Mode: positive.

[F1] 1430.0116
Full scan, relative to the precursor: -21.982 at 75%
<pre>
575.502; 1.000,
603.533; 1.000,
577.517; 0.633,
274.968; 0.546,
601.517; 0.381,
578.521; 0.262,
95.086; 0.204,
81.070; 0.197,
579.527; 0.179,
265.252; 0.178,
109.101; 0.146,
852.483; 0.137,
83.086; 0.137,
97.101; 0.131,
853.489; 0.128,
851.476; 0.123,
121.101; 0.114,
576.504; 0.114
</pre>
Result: Ion formula C79H147O17P2+; adduct and structure open. Much of the strong signal is not assigned to this ion. Retention time: 1039 s. CE 25.

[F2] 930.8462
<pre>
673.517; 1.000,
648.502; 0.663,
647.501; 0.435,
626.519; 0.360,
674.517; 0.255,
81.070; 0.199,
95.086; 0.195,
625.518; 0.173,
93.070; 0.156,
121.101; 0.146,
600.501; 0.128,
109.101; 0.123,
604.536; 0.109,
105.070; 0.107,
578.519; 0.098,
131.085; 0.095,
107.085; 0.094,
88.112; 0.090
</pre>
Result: Ion formula probably C59H112NO6+. The spectrum may be mixed. Retention time: 1034 s. CE 25.

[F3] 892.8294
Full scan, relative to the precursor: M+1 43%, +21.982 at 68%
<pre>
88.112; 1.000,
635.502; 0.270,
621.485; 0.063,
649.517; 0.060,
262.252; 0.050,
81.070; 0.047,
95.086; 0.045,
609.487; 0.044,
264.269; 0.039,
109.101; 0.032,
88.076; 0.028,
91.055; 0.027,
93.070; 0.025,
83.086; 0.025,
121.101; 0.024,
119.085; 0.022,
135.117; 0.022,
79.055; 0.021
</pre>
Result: Ion formula probably C56H110NO6+. Class: Glycerolipids. Confidence 0.90. Retention time: 1036 s. CE 25.
Annotated peaks: 262.252 C18H32N+; 95.086 C7H11+; 81.070 C6H9+

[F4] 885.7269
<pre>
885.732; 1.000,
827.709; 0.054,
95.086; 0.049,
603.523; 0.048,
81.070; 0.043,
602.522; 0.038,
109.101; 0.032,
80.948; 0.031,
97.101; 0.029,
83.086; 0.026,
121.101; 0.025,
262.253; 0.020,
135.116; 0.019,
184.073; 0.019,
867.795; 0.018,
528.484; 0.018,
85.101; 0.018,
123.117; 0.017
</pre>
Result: Low-mass fragments fit 135.116 C10H15+, 123.117 C9H15+, 121.101 C9H13+, 109.101 C8H13+, 97.101 C7H13+, 95.086 C7H11+, 85.101 C6H13+, 83.086 C6H11+, 81.070 C6H9+. Retention time: 1036 s. CE 25.

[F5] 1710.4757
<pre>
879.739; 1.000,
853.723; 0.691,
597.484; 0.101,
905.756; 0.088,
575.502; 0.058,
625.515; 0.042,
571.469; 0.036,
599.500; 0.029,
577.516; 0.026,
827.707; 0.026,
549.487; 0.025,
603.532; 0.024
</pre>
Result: Ion formula probably C110H197O12+. This ion alone may not settle the call. Much of the strong signal is not assigned to this ion. Retention time: 1038 s. CE 25.

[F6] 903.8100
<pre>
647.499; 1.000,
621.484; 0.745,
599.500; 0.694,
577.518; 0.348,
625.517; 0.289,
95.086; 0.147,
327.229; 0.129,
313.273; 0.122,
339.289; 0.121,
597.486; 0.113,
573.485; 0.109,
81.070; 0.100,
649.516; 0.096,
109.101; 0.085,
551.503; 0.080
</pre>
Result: Ion formula C56H107N2O6+; adduct and structure open. This ion alone may not settle the call. Confidence 0.96. The spectrum may be mixed. Retention time: 1032 s. CE 25.
Annotated peaks: 649.516 C38H69N2O6+; 625.517 C36H69N2O6+; 621.484 C36H65N2O6+; 599.500 C34H67N2O6+; 577.518 C37H69O4+; 573.485 C32H65N2O6+; 551.503 C35H67O4+; 339.289 C21H39O3+; 327.229 C17H31N2O4+; 109.101 C8H13+; 95.086 C7H11+; 81.070 C6H9+

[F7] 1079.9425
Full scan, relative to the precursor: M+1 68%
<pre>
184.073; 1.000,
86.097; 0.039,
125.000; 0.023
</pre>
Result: Ion formula probably C65H128N2O7P+. Confidence 0.71. Retention time: 1042 s. CE 25.
Annotated peaks: 184.073 C5H15NO4P+

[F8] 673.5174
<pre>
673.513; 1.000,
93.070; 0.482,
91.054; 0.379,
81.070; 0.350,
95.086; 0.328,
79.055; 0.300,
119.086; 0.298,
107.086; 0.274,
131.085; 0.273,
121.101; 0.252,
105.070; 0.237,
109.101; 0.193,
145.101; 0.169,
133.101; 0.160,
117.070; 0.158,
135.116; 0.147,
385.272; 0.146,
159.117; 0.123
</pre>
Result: Tentative formulas, best first: C45H69O4+ (96% of fragment height). Top candidate: [M+H]+ of C45H68O4. If C45H69O4+: fragments: 159.117 C12H15+, 145.101 C11H13+, 135.116 C10H15+, 133.101 C10H13+, 131.085 C10H11+, 121.101 C9H13+, 119.086 C9H11+, 117.070 C9H9+, 109.101 C8H13+, 107.086 C8H11+, 105.070 C8H9+, 95.086 C7H11+, 93.070 C7H9+, 91.054 C7H7+, 81.070 C6H9+, 79.055 C6H7+. Retention time: 1036 s. CE 25.

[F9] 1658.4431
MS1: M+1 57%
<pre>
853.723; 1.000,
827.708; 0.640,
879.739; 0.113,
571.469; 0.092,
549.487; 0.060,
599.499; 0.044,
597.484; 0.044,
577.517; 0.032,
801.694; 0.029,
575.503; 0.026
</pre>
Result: Ion formula C106H193O12+; adduct and structure open. This ion alone may not settle the call. Much of the strong signal is not assigned to this ion. Retention time: 1038 s. CE 25.

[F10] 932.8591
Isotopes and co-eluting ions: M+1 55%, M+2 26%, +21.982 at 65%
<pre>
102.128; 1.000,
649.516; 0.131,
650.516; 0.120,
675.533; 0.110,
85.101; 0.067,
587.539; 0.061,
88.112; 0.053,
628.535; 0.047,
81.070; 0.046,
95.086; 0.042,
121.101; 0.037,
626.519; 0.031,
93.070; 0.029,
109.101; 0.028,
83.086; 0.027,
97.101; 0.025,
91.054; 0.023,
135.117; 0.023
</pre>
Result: Ion formula probably C59H114NO6+. This scan alone may not settle the call. Confidence 0.79. Retention time: 1041 s. CE 25.
Annotated peaks: 587.539 C39H71O3+; 95.086 C7H11+; 85.101 C6H13+; 81.070 C6H9+

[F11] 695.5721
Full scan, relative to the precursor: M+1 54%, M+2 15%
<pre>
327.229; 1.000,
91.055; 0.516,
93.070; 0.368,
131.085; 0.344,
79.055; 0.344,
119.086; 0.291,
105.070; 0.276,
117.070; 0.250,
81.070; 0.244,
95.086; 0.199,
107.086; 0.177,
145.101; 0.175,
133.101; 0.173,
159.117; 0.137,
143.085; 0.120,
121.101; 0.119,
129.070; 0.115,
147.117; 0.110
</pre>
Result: Probably CE 20:4, C47H76O2, as [M+Na]+. This scan alone may not settle the call. Confidence 0.75. Retention time: 1033 s. CE 25.
Annotated peaks: 327.229 C20H32NaO2+; 159.117 C12H15+; 147.117 C11H15+; 145.101 C11H13+; 143.085 C11H11+; 133.101 C10H13+; 131.085 C10H11+; 129.070 C10H9+; 121.101 C9H13+; 119.086 C9H11+; 117.070 C9H9+; 107.086 C8H11+; 105.070 C8H9+; 95.086 C7H11+; 93.070 C7H9+; 91.055 C7H7+; 81.070 C6H9+; 79.055 C6H7+

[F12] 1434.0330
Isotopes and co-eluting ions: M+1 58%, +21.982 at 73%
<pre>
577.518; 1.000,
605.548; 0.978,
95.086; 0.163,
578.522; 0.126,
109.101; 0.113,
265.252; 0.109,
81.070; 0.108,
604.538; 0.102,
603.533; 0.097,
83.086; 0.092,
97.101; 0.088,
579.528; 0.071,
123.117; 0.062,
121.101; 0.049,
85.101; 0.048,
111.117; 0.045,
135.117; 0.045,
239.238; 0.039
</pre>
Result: Ion formula probably C79H149O17P2+. The selected precursor is its M+2 isotope peak. Retention time: 1040 s. CE 25.

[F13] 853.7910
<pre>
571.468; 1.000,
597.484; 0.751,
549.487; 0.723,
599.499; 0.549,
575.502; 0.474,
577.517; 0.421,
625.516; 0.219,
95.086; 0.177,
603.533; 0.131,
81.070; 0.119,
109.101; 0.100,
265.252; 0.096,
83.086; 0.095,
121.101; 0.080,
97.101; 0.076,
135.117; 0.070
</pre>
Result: Low-mass fragments fit 135.117 C10H15+, 121.101 C9H13+, 109.101 C8H13+, 97.101 C7H13+, 95.086 C7H11+, 83.086 C6H11+, 81.070 C6H9+. The spectrum may be mixed. Retention time: 1038 s. CE 25.

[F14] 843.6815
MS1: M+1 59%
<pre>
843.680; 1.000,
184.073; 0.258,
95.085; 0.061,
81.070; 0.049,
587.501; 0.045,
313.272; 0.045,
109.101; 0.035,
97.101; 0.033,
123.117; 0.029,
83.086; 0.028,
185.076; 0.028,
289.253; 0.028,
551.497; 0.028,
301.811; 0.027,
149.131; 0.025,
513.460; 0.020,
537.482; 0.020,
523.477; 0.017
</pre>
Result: Low-mass fragments fit 123.117 C9H15+, 109.101 C8H13+, 97.101 C7H13+, 95.085 C7H11+, 83.086 C6H11+, 81.070 C6H9+. Retention time: 1036 s. CE 25.

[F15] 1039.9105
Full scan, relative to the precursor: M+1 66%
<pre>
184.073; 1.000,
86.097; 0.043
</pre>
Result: Ion formula probably C62H124N2O7P+. Confidence 0.61. Retention time: 1033 s. CE 25.
Annotated peaks: 184.073 C5H15NO4P+; 86.097 C5H12N+

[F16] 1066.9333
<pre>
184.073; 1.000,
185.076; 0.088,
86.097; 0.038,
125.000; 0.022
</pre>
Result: Ion formula probably C64H126N2O7P+. The selected precursor is its M+1 isotope peak. Confidence 0.72. Retention time: 1039 s. CE 25.

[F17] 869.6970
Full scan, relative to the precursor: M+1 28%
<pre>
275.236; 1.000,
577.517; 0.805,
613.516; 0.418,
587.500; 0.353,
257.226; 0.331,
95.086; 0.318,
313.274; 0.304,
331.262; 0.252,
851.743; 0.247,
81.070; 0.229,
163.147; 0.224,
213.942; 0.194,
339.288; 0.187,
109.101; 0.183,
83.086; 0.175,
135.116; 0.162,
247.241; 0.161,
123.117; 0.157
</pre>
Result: Ion formula probably C53H98KO6+. Retention time: 1040 s. CE 25.
Annotated peaks: 313.274 C19H37O3+; 275.236 C19H31O+; 257.226 C19H29+; 163.147 C12H19+; 135.116 C10H15+; 123.117 C9H15+; 109.101 C8H13+; 95.086 C7H11+; 83.086 C6H11+; 81.070 C6H9+

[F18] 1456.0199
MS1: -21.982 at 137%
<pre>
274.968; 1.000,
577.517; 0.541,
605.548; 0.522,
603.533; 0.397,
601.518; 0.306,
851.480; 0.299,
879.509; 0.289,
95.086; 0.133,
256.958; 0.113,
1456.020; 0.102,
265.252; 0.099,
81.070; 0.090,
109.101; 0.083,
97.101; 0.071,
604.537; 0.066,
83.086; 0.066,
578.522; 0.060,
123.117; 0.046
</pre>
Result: Low-mass fragments fit 109.101 C8H13+, 97.101 C7H13+, 95.086 C7H11+, 83.086 C6H11+, 81.070 C6H9+. Retention time: 1040 s. CE 25.

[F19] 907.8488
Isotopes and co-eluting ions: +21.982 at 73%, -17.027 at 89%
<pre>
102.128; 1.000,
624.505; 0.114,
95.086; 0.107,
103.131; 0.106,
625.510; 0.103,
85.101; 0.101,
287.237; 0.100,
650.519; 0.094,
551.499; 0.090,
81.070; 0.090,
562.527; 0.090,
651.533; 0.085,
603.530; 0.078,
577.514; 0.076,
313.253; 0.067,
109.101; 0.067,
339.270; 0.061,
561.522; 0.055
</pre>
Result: Low-mass fragments fit 109.101 C8H13+, 102.128 C6H16N+, 95.086 C7H11+, 85.101 C6H13+, 81.070 C6H9+. Retention time: 1036 s. CE 25.

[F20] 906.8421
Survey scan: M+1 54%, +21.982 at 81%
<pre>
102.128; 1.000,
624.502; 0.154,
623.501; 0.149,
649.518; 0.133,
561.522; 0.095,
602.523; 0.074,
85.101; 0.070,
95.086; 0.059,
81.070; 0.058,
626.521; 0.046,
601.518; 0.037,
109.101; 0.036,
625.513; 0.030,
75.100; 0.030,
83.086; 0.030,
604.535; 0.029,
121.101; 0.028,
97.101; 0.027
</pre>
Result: Ion formula probably C57H112NO6+. Confidence 0.59. Retention time: 1037 s. CE 25.
Annotated peaks: 95.086 C7H11+; 85.101 C6H13+; 81.070 C6H9+

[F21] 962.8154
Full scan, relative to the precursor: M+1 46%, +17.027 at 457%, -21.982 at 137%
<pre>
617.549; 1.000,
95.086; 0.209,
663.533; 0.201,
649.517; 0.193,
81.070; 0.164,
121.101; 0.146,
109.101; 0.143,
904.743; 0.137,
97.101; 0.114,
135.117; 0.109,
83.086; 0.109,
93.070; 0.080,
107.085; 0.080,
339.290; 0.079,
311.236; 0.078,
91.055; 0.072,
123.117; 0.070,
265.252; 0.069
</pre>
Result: Ion formula probably C60H109NNaO6+. This ion alone may not settle the call. Confidence 0.78. Retention time: 1032 s. CE 25.
Annotated peaks: 663.533 C42H72NaO4+; 649.517 C41H70NaO4+; 339.290 C21H39O3+; 265.252 C18H33O+; 135.117 C10H15+; 123.117 C9H15+; 121.101 C9H13+; 109.101 C8H13+; 107.085 C8H11+; 97.101 C7H13+; 95.086 C7H11+; 93.070 C7H9+; 91.055 C7H7+; 83.086 C6H11+; 81.070 C6H9+

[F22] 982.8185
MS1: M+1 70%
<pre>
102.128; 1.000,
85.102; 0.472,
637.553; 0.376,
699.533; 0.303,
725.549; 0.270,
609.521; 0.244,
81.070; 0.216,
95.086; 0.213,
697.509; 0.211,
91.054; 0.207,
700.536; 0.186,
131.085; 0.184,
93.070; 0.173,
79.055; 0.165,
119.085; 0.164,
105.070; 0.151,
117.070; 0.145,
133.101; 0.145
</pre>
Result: Ion formula probably C60H113KNO6+. This ion alone may not settle the call. Confidence 0.80. Retention time: 1033 s. CE 25.
Annotated peaks: 725.549 C44H78KO5+; 699.533 C42H76KO5+; 637.553 C38H78KO4+; 609.521 C36H74KO4+; 133.101 C10H13+; 131.085 C10H11+; 119.085 C9H11+; 117.070 C9H9+; 105.070 C8H9+; 102.128 C6H16N+; 95.086 C7H11+; 93.070 C7H9+; 91.054 C7H7+; 85.102 C6H13+; 81.070 C6H9+; 79.055 C6H7+

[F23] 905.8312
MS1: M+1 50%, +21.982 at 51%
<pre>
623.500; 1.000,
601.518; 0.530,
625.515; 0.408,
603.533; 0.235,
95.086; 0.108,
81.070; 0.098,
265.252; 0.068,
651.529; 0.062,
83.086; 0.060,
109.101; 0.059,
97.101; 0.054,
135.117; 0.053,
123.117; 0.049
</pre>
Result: Low-mass fragments fit 135.117 C10H15+, 109.101 C8H13+, 97.101 C7H13+, 95.086 C7H11+, 83.086 C6H11+, 81.070 C6H9+. Retention time: 1038 s. CE 25.

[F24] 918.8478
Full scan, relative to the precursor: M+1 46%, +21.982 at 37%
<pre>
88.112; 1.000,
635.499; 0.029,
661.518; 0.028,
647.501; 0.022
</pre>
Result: Ion formula probably C58H112NO6+. Confidence 0.75. Retention time: 1040 s. CE 25.

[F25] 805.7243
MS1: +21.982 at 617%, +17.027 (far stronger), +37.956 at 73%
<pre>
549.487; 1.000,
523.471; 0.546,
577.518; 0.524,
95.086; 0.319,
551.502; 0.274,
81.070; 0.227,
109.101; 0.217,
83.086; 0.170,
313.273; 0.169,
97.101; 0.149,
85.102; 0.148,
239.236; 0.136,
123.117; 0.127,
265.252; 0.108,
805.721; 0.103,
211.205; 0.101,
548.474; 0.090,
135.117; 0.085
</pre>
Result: Low-mass fragments fit 135.117 C10H15+, 123.117 C9H15+, 109.101 C8H13+, 97.101 C7H13+, 95.086 C7H11+, 85.102 C6H13+, 83.086 C6H11+, 81.070 C6H9+. Retention time: 1038 s. CE 25.

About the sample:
Species: Homo sapiens
Instrument: ABI Sciex 6600 TripleTOF
Genotype: wild type
Material: Cultured cells
Strain: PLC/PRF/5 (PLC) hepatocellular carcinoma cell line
Sample: chromatography: HILIC; ACQUITY UPLC BEH Amide (100 x 2.1mm,1.7um)
Title: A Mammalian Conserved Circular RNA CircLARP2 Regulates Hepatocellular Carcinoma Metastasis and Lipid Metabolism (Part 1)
